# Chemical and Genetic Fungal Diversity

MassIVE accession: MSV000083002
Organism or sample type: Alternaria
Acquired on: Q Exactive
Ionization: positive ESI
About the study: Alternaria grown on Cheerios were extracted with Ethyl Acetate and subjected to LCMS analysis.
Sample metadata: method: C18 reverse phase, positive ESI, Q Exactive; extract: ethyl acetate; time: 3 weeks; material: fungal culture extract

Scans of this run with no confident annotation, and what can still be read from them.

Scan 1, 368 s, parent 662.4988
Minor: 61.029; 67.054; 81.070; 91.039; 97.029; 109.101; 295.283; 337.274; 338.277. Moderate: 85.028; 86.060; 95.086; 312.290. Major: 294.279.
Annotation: Candidate ion formulas, none certain: C39H68NO7+ (91% of fragment height). The first would be C39H67NO7 as [M+H]+. Assuming C39H68NO7+: peaks explained: 337.274 C21H37O3+, 312.290 C19H38NO2+, 294.279 C19H36NO+, 109.101 C8H13+, 97.029 C5H5O2+, 95.086 C7H11+, 91.039 C3H7O3+, 86.060 C4H8NO+, 85.028 C4H5O2+, 81.070 C6H9+, 67.054 C5H7+, 61.029 C2H5O2+.

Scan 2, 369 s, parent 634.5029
Minor: 69.070 [C5H9+]; 81.070 [C6H9+]; 83.086 [C6H11+]; 95.086 [C7H11+]; 97.101 [C7H13+]; 137.060 [C8H9O2+]; 293.211 [C18H29O3+]; 295.283; 305.211 [C19H29O3+]; 307.191 [C18H27O4+]; 313.177. Moderate: 86.060 [C4H8NO+]; 312.290 [C19H38NO2+]. Major: 294.279 [C19H36NO+].
Annotation: Tentative composition C38H68NO6+. This ion alone may not settle the call. Confidence 0.60.

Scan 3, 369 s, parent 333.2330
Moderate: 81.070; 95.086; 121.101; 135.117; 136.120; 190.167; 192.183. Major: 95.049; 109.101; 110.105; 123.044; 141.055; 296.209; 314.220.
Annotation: By mass alone: 135.117 C10H15+, 123.044 C7H7O2+, 109.101 C8H13+, 95.086 C7H11+, 95.049 C6H7O+, 81.070 C6H9+.
